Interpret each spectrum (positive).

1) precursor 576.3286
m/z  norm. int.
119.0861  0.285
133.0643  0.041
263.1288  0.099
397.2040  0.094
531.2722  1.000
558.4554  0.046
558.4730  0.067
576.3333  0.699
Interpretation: Neutral losses: C2H7N to 531.2722. Low-mass fragments fit 119.0861 C9H11+. No formula scored well. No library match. RT = 3.1 min

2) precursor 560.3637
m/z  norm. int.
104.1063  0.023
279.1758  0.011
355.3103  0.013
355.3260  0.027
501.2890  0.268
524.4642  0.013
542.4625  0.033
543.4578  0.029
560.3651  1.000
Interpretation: The ion is C27H56NNaO7P+. This ion alone may not settle the call. RT = 2.9 min

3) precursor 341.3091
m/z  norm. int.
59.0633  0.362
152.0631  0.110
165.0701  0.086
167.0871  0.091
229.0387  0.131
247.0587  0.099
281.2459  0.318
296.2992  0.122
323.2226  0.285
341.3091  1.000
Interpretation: No formula scored well. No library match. RT = 3.1 min

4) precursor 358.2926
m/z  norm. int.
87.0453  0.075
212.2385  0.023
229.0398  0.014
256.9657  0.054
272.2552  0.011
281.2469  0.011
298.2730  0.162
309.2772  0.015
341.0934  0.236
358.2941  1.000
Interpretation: Tentative composition C20H40NO4+. RT = 2.9 min

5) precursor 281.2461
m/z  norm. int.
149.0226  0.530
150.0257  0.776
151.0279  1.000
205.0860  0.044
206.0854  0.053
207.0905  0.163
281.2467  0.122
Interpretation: Tentative composition C18H33O2+. This ion alone may not settle the call. Some main peaks are unassigned, so the spectrum may be mixed. RT = 2.9 min

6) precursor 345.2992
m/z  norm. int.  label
95.0866  0.041
253.2507  0.233  C17H33O+ loss of C3H8O3
271.2627  0.064  C17H35O2+ loss of C3H6O2
327.2882  1.000  C20H39O3+ loss of H2O
328.0805  0.100
345.2986  0.327  precursor
Interpretation: Tentatively the lipid MG 17:0 (C20H40O4, [M+H]+). RT = 3.2 min

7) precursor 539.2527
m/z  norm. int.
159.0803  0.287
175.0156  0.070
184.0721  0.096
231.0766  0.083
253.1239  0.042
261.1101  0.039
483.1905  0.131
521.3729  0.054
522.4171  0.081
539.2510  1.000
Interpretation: Neutral losses: C4H8 to 483.1905. No formula scored well. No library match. RT = 3.0 min

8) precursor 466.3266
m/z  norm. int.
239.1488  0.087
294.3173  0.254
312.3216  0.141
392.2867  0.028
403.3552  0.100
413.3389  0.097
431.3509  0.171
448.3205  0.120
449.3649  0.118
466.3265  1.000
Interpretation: The ion is C23H49NO6P+. A better scan would help confirm this. RT = 3.0 min

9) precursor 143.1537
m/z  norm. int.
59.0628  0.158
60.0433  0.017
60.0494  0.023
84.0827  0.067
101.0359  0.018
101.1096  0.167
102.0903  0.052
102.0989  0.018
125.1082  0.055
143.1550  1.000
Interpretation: Tentative composition C8H19N2+. This ion alone may not settle the call. RT = 3.0 min

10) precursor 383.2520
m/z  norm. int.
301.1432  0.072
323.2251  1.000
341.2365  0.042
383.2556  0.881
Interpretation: Tentative composition C20H40KO4+. This ion alone may not settle the call. RT = 3.2 min

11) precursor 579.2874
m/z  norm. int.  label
301.1400  1.000  C16H22NaO4+
561.4875  0.169
579.2888  0.293  precursor
Interpretation: Tentative composition C32H44NaO8+. A better scan would help confirm this. RT = 3.2 min

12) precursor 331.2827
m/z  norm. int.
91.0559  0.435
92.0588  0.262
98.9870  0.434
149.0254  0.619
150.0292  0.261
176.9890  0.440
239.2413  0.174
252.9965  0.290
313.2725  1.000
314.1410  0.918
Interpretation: Tentatively the lipid MG 16:0 (C19H38O4, [M+H]+). RT = 2.8 min

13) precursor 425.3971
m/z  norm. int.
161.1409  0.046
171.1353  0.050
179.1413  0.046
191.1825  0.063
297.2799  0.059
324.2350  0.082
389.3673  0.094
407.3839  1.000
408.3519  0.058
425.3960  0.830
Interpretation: Tentative composition C27H53O3+. This ion alone may not settle the call. RT = 3.0 min

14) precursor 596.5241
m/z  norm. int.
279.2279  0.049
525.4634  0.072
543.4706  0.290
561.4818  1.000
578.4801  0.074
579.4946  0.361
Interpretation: Tentative composition C36H70NO5+. This ion alone may not settle the call. RT = 3.0 min

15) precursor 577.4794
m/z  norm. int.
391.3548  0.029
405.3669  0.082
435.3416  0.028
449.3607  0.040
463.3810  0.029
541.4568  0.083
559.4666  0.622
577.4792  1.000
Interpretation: Tentative composition C36H65O5+. A better scan would help confirm this. RT = 3.2 min

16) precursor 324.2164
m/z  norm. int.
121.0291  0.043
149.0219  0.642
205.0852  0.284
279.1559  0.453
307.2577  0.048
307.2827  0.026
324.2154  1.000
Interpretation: The ion is C18H30NO4+. A better scan would help confirm this. RT = 3.0 min

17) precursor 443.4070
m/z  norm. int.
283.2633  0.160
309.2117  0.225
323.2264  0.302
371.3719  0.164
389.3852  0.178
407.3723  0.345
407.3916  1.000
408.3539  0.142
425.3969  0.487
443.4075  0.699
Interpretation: The ion is C27H55O4+. RT = 3.0 min

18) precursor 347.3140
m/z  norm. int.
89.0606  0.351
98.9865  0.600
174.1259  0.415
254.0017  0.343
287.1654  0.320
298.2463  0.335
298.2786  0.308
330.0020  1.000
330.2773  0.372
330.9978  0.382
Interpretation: Tentative composition C20H43O4+. A better scan would help confirm this. RT = 2.8 min

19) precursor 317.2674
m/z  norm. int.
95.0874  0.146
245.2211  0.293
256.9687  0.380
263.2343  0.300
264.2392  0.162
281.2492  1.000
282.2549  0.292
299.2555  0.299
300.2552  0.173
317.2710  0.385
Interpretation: The ion is C18H37O4+. RT = 3.0 min

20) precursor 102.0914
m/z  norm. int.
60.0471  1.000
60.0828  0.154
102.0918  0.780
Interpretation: Tentative composition C5H12NO+. RT = 3.0 min

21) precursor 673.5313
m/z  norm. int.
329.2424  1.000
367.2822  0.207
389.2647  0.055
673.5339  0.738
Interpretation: Formula candidates: C37H73N2O8+ (score 0.12, explains 94%). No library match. RT = 3.2 min

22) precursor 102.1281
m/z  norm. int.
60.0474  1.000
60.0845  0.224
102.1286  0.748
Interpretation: Tentative composition C6H16N+. RT = 2.9 min

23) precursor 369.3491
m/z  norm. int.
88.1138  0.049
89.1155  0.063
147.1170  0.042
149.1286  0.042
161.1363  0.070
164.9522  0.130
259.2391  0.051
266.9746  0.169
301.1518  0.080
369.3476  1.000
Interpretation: Low-mass fragments fit 147.1170 C11H15+. No formula scored well. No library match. RT = 2.9 min

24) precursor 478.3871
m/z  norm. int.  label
88.1126  0.488  C5H14N+
167.9910  0.036
297.1210  0.033
450.2013  0.036
460.1819  0.099
461.2872  0.047
478.3886  1.000  precursor
Interpretation: The ion is C29H52NO4+. A better scan would help confirm this. RT = 3.1 min

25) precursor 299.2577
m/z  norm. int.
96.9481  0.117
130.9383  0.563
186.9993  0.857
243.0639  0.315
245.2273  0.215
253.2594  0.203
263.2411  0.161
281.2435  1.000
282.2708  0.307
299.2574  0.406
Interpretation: The ion is C18H35O3+. A better scan would help confirm this. RT = 3.1 min

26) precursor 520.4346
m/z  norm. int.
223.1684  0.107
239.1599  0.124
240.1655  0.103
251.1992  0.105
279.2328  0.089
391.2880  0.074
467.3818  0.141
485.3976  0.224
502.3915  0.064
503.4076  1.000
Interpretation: Neutral losses: NH3 to 503.4076, H2O + NH3 to 485.3976. Formula candidates: C32H58NO4+ (score 0.82, explains 51%). Top candidate: [M+NH4]+ of C32H54O4. If C32H58NO4+: fragment formulas: 503.4076 C32H55O4+, 485.3976 C32H53O3+, 279.2328 C18H31O2+, 251.1992 C16H27O2+, 223.1684 C14H23O2+. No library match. RT = 2.9 min

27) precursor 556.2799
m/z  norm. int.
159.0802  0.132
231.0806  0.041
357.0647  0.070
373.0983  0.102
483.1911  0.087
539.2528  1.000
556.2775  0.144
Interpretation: Neutral losses: NH3 to 539.2528. Formula candidates: C30H42N3O5S+ (score 0.26, explains 88%). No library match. RT = 3.0 min

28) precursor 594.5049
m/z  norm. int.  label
279.2312  0.047  C18H31O2+
391.3548  0.101  C26H47O2+
405.3735  0.063  C27H49O2+
523.4477  0.084  C36H59O2+ loss of H9NO3
541.4631  0.216  C36H61O3+ loss of 2 H2O + NH3
559.4683  1.000  C36H63O4+ loss of H2O + NH3
577.4801  0.627  C36H65O5+ loss of NH3
594.5038  0.368  precursor
Interpretation: C36H68NO5+; most likely C36H64O5 as [M+NH4]+. No structure assigned. RT = 3.1 min

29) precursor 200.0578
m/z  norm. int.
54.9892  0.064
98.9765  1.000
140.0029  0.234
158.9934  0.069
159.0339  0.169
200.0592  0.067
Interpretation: Reads as calcium adduct ion (CaC7H14NO3+). RT = 3.0 min

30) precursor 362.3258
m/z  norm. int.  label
95.0862  0.040  C7H11+
253.2521  0.277  C17H33O+
271.2607  0.068  C17H35O2+ loss of C3H9NO2
327.2885  1.000  C20H39O3+ loss of H2O + NH3
345.2990  0.593  C20H41O4+ loss of NH3
362.3251  0.178  precursor
Interpretation: Likely the lipid MG 17:0 (C20H40O4, [M+NH4]+). RT = 3.2 min

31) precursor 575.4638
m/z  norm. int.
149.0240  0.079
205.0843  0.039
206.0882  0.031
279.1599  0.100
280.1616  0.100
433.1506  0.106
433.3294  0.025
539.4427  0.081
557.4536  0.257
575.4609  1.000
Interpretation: Neutral losses: H2O to 557.4536, 2 H2O to 539.4427. No formula scored well. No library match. RT = 3.0 min

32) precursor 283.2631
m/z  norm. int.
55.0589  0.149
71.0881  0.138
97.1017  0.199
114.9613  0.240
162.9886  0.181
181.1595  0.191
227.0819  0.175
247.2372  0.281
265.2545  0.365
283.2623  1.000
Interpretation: Tentative composition C18H35O2+. Possibly formed in the source. RT = 3.1 min

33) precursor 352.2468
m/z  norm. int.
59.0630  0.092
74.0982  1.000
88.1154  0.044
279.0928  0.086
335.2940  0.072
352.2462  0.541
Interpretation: The ion is C20H34NO4+. A better scan would help confirm this. RT = 3.1 min

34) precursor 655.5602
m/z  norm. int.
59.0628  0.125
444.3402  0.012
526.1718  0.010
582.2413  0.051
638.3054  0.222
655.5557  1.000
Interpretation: The ion is C38H75N2O6+. This ion alone may not settle the call. RT = 2.9 min

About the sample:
Species: Homo sapiens
Time: 12 months
Method: positive mode QTOF
Material: serum
Clinical group: fatty liver disease (NAFLD)
Treatment: subcutaneous leptin
Dataset: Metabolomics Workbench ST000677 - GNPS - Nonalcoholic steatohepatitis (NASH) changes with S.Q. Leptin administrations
